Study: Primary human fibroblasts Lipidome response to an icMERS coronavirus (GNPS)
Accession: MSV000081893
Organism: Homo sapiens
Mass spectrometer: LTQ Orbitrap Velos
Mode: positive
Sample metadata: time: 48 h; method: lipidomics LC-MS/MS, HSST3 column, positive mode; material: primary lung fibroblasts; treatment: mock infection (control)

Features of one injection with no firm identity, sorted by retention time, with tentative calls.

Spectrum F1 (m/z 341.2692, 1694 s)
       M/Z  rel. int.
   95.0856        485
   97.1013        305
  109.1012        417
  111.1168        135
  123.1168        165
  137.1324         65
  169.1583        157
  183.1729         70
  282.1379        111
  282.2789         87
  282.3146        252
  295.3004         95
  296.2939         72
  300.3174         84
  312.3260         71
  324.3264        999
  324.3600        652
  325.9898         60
Ion formula probably C20H37O4+. This ion alone may not settle the call.

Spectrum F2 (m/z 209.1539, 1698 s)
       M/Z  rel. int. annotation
   93.0700        182 C7H9+ loss of C6H12O2
   95.0857        601 C7H11+ loss of C6H10O2
   97.0650        108 C6H9O+ loss of C7H12O
  100.1122        225
  107.0857        335 C8H11+ loss of C5H10O2
  109.1013        198 C8H13+ loss of C5H8O2
  121.1013        133 C9H13+ loss of C4H8O2
  131.0856        183 C10H11+ loss of C3H10O2
  135.0806         85 C9H11O+ loss of C4H10O
  145.1013         77 C11H13+ loss of C2H8O2
  147.1169        146 C11H15+ loss of C2H6O2
  149.0961         89 C10H13O+ loss of C3H8O
  149.1326        337 C11H17+ loss of C2H4O2
  163.1482        185 C12H19+ loss of CH2O2
  173.1326        415 C13H17+ loss of 2 H2O
  182.1903        101
  191.1431        278 C13H19O+ loss of H2O
  209.1536        999 C13H21O2+ precursor
C13H21O2+; most likely C13H20O2 as [M+H]+. No structure assigned.

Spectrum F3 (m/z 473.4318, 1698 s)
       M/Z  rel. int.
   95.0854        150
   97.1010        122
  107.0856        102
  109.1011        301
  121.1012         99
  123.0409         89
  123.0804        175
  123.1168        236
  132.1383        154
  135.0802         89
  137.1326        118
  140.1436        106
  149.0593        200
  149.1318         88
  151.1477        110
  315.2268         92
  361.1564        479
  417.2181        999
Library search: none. No formula scored well. Small ions: 151.1477 C11H19+, 140.1436 C9H18N+, 137.1326 C10H17+, 132.1383 C7H18NO+, 123.1168 C9H15+, 121.1012 C9H13+, 109.1011 C8H13+, 107.0856 C8H11+, 97.1010 C7H13+, 95.0854 C7H11+.

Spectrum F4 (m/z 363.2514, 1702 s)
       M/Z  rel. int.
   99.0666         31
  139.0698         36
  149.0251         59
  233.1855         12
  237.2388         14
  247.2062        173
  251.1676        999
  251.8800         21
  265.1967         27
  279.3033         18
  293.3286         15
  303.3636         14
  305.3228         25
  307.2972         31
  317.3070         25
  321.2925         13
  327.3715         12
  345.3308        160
The ion is C20H36NaO4+. A better scan would help confirm this.

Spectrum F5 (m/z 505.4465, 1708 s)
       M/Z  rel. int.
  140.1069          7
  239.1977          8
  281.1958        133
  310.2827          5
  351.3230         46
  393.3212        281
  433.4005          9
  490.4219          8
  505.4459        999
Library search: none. Ranked ion formulas (unconfirmed): C29H61O6+ (70% of fragment height).

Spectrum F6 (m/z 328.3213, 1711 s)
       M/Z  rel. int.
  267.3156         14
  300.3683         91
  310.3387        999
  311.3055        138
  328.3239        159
The ion is C20H42NO2+. Much of the strong signal is not assigned to this ion.

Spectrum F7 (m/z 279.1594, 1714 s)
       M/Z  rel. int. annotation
   95.0856         83 C7H11+ loss of C9H12O4
   97.0651         33
   97.1012         37
  109.1012        104 C8H13+ loss of C8H10O4
  111.0804         61 C7H11O+ loss of C9H12O3
  111.1170         37
  121.1011         69 C9H13+ loss of C7H10O4
  123.1168         51 C9H15+ loss of C7H8O4
  125.0962         38
  135.1167         65 C10H15+ loss of C6H8O4
  137.0961         59 C9H13O+ loss of C7H10O3
  137.1320         50 C10H17+ loss of C6H6O4
  139.1117         45 C9H15O+ loss of C7H8O3
  149.0232        999 C8H5O3+ loss of C8H18O
  149.1330         41 C11H17+ loss of C5H6O4
  153.1274         41 C10H17O+ loss of C6H6O3
  261.2207         48
  261.2574         44
C16H23O4+; most likely C16H22O4 as [M+H]+. No structure assigned. Class: Benzene and substituted derivatives.
Possible structures for C16H22O4 [M+H]+ (probability): 0.17 Diisobutyl phthalate, CC(C)COC(=O)c1ccccc1C(=O)OCC(C)C | 0.12 Dibutyl phthalate, CCCCOC(=O)c1ccccc1C(=O)OCCCC | 0.11 Octyl hydrogen phthalate, CCCCCCCCOC(=O)c1ccccc1C(=O)O | 0.10 MEHP, CCCCC(CC)COC(=O)c1ccccc1C(=O)O | 0.50 not listed

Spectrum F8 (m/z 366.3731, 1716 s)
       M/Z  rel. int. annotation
   95.0856        332   C7H11+
   97.1012        509   C7H13+
  109.1012        519   C8H13+
  111.1169        463   C8H15+
  123.1169        666   C9H15+
  125.1324        208   C9H17+
  137.1323        369  C10H17+
  151.1479        286  C11H19+
  227.2200        198
  241.2357        259
  254.2482        213 C16H32NO+ loss of C8H16
  255.2509        240
  269.2670        292
  283.2819        235
  297.2979        235
  311.3138        205
  349.3489        901 C24H45O+ loss of NH3
  366.3727        999 C24H48NO+ precursor
Tentatively the lipid FA 24:1 amide (C24H47NO, [M+H]+).

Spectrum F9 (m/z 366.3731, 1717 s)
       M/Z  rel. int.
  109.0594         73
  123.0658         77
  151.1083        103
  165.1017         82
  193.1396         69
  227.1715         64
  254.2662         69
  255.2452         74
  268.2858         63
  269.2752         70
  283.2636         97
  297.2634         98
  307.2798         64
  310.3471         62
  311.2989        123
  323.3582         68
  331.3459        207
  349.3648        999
The ion is C24H48NO+. A better scan would help confirm this. Much of the strong signal is not assigned to this ion.

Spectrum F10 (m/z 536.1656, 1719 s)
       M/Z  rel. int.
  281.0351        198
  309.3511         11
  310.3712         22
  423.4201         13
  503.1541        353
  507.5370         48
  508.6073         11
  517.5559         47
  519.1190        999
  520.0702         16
Reads as siloxane background ion. A better scan would help confirm this.

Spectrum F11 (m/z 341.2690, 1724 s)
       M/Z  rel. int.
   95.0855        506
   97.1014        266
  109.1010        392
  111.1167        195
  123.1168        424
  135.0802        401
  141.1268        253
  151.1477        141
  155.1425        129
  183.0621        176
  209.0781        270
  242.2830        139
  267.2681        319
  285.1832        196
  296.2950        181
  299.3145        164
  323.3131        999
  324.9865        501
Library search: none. No formula scored well. Neutral losses: C2H2O3 to 267.2681. Small ions: 151.1477 C11H19+, 123.1168 C9H15+, 111.1167 C8H15+, 109.1010 C8H13+, 97.1014 C7H13+, 95.0855 C7H11+.

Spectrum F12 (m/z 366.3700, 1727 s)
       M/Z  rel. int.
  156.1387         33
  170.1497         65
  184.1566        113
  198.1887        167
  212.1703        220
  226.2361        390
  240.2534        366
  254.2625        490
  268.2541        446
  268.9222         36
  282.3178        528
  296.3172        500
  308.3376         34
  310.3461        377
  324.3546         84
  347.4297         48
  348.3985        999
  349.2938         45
The ion is C24H48NO+. A better scan would help confirm this. Much of the strong signal is not assigned to this ion.

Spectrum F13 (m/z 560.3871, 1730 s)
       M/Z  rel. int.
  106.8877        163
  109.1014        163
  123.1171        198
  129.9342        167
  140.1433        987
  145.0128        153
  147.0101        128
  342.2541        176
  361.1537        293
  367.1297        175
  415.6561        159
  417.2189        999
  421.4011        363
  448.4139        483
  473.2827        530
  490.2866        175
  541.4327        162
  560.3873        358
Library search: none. Ranked ion formulas (unconfirmed): C33H55NO4P+ (65% of fragment height). Small ions: 140.1433 C9H18N+, 123.1171 C9H15+, 109.1014 C8H13+.

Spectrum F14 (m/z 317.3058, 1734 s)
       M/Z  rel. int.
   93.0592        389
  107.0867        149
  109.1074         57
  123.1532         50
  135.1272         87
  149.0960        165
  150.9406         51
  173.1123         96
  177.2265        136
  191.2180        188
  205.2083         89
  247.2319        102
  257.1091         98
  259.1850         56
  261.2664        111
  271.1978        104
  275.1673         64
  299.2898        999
Ion formula probably C19H41O3+. A better scan would help confirm this. Much of the strong signal is not assigned to this ion.

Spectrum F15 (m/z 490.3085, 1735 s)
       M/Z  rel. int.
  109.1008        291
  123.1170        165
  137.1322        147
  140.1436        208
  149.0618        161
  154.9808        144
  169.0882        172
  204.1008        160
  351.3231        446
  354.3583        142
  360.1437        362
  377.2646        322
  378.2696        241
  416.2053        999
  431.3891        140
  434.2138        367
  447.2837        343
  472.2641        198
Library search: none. No formula scored well. Small ions: 140.1436 C9H18N+, 137.1322 C10H17+, 123.1170 C9H15+, 109.1008 C8H13+.

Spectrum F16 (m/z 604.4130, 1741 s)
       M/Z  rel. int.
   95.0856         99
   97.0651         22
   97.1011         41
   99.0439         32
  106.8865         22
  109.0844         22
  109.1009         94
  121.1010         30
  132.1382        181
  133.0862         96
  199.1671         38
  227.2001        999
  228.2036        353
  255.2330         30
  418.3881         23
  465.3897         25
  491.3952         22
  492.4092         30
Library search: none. No formula scored well. Small ions: 132.1382 C7H18NO+, 109.1009 C8H13+, 95.0856 C7H11+.

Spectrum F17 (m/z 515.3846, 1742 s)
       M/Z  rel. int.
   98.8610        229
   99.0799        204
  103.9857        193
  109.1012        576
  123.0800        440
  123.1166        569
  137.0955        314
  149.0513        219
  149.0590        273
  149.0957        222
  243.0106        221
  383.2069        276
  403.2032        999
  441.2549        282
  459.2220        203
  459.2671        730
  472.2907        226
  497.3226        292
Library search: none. No formula scored well. Small ions: 123.1166 C9H15+, 109.1012 C8H13+.

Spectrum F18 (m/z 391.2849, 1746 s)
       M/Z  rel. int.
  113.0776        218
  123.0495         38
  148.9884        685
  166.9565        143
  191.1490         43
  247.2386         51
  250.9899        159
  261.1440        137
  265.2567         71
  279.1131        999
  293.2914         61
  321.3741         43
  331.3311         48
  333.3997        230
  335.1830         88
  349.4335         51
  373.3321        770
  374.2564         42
Ion formula probably C24H39O4+. A better scan would help confirm this. Much of the strong signal is not assigned to this ion.

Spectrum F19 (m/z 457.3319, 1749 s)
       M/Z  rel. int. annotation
  109.1012        212   C8H13+
  121.1009         83   C9H13+
  123.1173        103   C9H15+
  135.0805         94  C9H11O+
  139.0755        115 C8H11O2+
  149.1321        111  C11H17+
  151.1482        164  C11H19+
  153.0906         80 C9H13O2+
  167.1435        129 C11H19O+
  195.1378        999 C12H19O2+
  200.1644        147
  247.1691        200 C16H23O2+
  271.1330        130 C17H19O3+ loss of C12H26O
  296.3311        134
  325.1624         88
  401.2233        671
  438.4304         68
  439.3195        108 C29H43O3+ loss of H2O
Ion formula probably C29H45O4+. A better scan would help confirm this.

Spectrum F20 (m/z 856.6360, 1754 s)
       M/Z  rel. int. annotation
   95.0856         13
  133.0858         15
  171.1377        186 C10H19O2+
  184.0732         54
  199.1689        999 C12H23O2+
  227.2002        985 C14H27O2+
  255.2314        191 C16H31O2+
  769.4723         83
C44H90NO14+; most likely C44H86O14 as [M+NH4]+. No structure assigned.
Possible structures for C44H86O14 [M+NH4]+ (probability): 0.45 CCCCCCCCCCCC(=O)OCCOCCOCCOCCOCCOCCOCCOCCOCCOCCOCCOC(=O)CCCCCCCCC | 0.55 not listed

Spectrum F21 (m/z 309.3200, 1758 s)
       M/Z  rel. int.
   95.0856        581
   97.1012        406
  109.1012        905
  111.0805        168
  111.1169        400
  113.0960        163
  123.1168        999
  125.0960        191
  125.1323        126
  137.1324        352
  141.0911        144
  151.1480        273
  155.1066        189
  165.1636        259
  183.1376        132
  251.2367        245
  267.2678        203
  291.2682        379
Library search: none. No formula scored well. Small ions: 109.1012 C8H13+, 97.1012 C7H13+, 95.0856 C7H11+.

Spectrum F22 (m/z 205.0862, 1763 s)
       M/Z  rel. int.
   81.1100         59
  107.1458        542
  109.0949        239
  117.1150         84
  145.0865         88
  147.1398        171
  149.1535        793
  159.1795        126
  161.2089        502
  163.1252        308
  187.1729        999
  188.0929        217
The ion is C12H13O3+. A better scan would help confirm this. Much of the strong signal is not assigned to this ion.

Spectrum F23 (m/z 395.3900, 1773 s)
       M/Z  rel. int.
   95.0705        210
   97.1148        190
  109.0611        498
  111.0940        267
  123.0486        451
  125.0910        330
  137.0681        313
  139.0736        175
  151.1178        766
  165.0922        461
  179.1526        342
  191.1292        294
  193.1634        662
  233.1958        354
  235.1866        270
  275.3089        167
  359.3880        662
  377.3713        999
The ion is C26H51O2+. A better scan would help confirm this. Much of the strong signal is not assigned to this ion.

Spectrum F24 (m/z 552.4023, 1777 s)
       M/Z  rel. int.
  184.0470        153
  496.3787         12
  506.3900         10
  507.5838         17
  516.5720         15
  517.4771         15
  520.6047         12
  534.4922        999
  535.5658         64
Ion formula probably C28H59NO7P+. Much of the strong signal is not assigned to this ion.

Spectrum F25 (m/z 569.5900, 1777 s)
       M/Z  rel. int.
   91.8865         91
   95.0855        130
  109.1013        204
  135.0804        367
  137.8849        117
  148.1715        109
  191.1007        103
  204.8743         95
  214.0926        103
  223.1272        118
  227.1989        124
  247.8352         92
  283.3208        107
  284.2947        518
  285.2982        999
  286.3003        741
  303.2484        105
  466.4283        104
Possibly a dimer of the ion at 285.2982. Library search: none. No formula scored well. Small ions: 109.1013 C8H13+, 95.0855 C7H11+.
